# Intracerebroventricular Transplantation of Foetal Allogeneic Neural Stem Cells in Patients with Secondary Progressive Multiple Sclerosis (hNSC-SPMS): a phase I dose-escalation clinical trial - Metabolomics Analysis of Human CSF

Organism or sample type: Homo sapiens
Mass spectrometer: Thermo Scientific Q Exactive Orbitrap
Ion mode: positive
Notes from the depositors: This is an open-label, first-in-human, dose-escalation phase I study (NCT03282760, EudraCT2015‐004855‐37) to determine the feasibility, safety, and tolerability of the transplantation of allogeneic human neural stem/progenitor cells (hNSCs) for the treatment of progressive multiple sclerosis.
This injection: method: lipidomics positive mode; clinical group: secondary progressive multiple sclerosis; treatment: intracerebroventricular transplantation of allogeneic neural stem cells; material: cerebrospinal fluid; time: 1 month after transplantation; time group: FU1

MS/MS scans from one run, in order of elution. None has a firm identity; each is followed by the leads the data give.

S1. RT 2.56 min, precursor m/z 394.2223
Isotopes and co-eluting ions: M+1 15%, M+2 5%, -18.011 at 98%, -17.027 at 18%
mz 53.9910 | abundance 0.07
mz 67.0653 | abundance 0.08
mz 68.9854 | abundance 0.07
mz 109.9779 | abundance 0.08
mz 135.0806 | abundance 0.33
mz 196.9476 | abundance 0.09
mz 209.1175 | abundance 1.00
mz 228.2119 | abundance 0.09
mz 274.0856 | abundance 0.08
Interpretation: [M+NH4]+ of C21H28O6, probably Bisphenol A bis(2,3-dihydroxypropyl) ether, CC(C)(c1ccc(OCC(O)CO)cc1)c1ccc(OCC(O)CO)cc1.
Peak formulas, by exact mass: m/z 135.0806 C9H11O+; m/z 209.1175 C12H17O3+ (*C(C)(C)c1ccc(OCC(O)CO)cc1)
Candidates for C21H28O6 [M+NH4]+, with the chance of each: Bisphenol A bis(2,3-dihydroxypropyl) ether, CC(C)(c1ccc(OCC(O)CO)cc1)c1ccc(OCC(O)CO)cc1 85%; something else 15%

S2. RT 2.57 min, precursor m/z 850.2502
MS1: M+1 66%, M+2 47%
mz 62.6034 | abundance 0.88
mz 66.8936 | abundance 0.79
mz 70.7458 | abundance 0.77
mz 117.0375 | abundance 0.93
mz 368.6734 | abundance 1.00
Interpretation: Reads as siloxane background ion. A better scan would help confirm this.

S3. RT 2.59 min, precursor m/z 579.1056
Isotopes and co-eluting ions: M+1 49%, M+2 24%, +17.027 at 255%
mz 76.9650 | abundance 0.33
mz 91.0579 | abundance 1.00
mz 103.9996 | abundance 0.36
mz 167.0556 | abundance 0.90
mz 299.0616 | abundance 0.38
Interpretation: Reads as siloxane background ion. A better scan would help confirm this.

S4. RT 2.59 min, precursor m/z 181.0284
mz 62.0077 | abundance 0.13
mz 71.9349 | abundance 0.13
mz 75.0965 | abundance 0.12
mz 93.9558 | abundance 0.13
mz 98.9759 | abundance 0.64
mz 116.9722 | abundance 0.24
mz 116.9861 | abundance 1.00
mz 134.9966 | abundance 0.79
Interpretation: Reads as inorganic or metal-containing ion.

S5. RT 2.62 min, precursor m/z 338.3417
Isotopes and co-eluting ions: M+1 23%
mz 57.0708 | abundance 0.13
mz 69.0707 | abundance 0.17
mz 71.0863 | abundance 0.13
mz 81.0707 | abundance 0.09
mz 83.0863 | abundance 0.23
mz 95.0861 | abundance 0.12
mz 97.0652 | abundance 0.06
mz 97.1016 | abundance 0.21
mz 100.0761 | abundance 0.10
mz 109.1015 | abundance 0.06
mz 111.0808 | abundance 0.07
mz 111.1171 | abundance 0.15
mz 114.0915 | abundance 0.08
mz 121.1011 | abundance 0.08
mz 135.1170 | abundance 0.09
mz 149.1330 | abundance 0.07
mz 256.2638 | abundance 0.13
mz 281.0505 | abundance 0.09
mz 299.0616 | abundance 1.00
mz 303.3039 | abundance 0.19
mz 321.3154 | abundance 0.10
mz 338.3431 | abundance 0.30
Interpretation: Ion formula C22H44NO+; adduct and structure open.
Peak formulas, by exact mass: m/z 57.0708 C4H9+; m/z 69.0707 C5H9+; m/z 71.0863 C5H11+; m/z 81.0707 C6H9+; m/z 83.0863 C6H11+; m/z 95.0861 C7H11+; m/z 97.0652 C6H9O+; m/z 97.1016 C7H13+; m/z 100.0761 C5H10NO+; m/z 109.1015 C8H13+; m/z 111.0808 C7H11O+; m/z 111.1171 C8H15+; m/z 114.0915 C6H12NO+; m/z 121.1011 C9H13+; m/z 135.1170 C10H15+; m/z 149.1330 C11H17+; m/z 256.2638 C16H34NO+; m/z 321.3154 C22H41O+; m/z 338.3431 C22H44NO+ precursor

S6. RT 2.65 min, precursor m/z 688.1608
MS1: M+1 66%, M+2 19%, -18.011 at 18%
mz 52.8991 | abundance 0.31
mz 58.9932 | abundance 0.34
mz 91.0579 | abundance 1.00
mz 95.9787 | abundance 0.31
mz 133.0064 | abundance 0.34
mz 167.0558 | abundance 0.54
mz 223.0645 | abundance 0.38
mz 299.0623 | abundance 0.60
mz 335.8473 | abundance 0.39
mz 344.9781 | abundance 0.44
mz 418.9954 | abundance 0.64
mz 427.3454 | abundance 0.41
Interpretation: Reads as siloxane background ion. A better scan would help confirm this.

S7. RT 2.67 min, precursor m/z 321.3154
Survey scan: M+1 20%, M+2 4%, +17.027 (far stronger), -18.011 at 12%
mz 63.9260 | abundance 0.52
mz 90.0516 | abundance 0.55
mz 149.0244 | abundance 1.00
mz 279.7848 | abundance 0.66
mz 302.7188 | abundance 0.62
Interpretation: Tentative composition C22H41O+. A better scan would help confirm this. Much of the strong signal is not assigned to this ion.

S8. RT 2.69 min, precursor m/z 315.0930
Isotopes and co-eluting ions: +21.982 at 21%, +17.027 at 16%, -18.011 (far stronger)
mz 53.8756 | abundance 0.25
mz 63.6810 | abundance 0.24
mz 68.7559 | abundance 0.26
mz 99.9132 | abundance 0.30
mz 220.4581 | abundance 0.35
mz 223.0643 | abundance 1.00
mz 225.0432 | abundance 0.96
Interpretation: Reads as siloxane background ion.

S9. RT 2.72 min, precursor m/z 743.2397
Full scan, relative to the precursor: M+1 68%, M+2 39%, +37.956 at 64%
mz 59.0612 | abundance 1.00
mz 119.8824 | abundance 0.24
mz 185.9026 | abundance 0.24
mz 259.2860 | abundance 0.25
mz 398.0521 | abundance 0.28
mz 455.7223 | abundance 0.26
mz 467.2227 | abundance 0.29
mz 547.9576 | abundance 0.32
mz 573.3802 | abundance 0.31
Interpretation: Tentative composition C33H43O19+. A better scan would help confirm this. Much of the strong signal is not assigned to this ion.

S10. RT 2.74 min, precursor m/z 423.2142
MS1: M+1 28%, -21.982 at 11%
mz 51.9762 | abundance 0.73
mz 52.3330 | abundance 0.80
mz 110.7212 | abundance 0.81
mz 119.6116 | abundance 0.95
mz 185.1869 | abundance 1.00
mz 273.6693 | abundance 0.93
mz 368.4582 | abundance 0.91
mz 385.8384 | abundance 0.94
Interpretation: Tentative composition C24H32NaO5+. This ion alone may not settle the call. Much of the strong signal is not assigned to this ion.

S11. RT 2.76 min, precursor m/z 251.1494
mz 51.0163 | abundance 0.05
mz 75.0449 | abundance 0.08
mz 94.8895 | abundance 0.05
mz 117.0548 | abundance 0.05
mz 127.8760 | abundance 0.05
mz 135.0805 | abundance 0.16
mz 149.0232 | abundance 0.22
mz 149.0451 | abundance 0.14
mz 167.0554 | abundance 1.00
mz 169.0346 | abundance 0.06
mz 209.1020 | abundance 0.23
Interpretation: No formula scored well. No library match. The spectrum may be mixed.

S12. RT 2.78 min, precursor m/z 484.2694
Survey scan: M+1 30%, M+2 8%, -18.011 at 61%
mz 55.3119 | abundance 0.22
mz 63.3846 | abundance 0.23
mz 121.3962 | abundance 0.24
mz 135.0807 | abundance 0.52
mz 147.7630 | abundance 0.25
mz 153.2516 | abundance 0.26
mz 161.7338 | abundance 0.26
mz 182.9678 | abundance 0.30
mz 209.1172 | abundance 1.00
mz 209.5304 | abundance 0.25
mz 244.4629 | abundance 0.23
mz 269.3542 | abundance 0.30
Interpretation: Ion formula C28H38NO6+; adduct and structure open. A better scan would help confirm this. Much of the strong signal is not assigned to this ion.

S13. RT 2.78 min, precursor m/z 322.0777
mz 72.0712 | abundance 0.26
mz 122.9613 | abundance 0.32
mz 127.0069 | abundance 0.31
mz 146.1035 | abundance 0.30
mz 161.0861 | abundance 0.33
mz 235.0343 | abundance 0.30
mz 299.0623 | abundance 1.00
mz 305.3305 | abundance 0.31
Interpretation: Reads as siloxane background ion. A better scan would help confirm this.

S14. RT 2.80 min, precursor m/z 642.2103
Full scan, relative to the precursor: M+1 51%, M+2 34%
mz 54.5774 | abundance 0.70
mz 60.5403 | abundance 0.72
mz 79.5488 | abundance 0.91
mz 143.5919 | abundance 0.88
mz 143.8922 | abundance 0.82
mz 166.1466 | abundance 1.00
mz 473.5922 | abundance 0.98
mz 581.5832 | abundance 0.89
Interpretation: Reads as siloxane background ion. A better scan would help confirm this.

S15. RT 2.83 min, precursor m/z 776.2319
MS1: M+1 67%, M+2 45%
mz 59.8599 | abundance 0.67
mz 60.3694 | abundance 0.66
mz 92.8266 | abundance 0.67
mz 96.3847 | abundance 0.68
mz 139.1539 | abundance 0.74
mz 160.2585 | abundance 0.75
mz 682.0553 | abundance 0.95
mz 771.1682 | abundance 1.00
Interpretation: Reads as siloxane background ion. A better scan would help confirm this.

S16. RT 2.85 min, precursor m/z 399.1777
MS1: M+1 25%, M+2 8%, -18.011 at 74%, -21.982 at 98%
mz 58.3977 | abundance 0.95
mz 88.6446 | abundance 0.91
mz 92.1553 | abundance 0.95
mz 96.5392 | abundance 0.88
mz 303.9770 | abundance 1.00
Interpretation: Ion formula C21H28NaO6+; adduct and structure open. This ion alone may not settle the call. Much of the strong signal is not assigned to this ion.

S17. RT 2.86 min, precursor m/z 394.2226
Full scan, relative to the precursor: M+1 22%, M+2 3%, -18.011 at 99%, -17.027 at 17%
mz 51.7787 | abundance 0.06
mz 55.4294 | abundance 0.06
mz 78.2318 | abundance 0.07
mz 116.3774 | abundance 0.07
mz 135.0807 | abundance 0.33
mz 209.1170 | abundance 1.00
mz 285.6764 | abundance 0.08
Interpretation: Best structure, with high confidence: Bisphenol A bis(2,3-dihydroxypropyl) ether, CC(C)(c1ccc(OCC(O)CO)cc1)c1ccc(OCC(O)CO)cc1 (C21H28O6, [M+NH4]+).
Peak formulas, by exact mass: m/z 135.0807 C9H11O+; m/z 209.1170 C12H17O3+ (*C(C)(C)c1ccc(OCC(O)CO)cc1)
Candidates for C21H28O6 [M+NH4]+, with the chance of each: Bisphenol A bis(2,3-dihydroxypropyl) ether, CC(C)(c1ccc(OCC(O)CO)cc1)c1ccc(OCC(O)CO)cc1 90%; something else 10%

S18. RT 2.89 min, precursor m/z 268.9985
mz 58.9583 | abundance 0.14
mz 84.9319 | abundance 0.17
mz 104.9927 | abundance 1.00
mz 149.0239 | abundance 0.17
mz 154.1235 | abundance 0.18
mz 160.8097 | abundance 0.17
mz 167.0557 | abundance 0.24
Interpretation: Reads as salt cluster ion (C6H9O6Na4+). A better scan would help confirm this. The spectrum may be mixed.

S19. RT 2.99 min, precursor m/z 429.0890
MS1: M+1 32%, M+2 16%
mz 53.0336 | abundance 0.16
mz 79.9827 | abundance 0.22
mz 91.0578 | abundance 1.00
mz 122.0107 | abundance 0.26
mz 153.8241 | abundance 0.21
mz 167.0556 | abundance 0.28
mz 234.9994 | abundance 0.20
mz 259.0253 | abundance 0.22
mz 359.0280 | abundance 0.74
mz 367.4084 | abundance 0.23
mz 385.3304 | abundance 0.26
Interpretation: Reads as siloxane background ion. A better scan would help confirm this.

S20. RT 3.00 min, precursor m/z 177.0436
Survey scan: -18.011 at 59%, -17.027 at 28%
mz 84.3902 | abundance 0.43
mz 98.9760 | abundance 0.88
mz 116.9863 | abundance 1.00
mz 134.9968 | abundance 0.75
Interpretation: Reads as calcium adduct ion (CaC5H13O4+).

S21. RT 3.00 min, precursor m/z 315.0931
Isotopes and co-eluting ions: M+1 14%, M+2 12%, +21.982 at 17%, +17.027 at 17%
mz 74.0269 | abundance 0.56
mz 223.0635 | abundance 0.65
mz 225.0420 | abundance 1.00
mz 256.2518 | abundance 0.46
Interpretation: Reads as siloxane background ion. A better scan would help confirm this.

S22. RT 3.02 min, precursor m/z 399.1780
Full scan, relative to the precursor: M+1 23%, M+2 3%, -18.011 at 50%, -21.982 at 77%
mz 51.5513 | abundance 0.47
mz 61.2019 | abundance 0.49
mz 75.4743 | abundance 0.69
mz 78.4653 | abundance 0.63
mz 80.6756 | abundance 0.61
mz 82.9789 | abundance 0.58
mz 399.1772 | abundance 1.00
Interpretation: Tentative composition C21H28NaO6+. This ion alone may not settle the call. Much of the strong signal is not assigned to this ion.
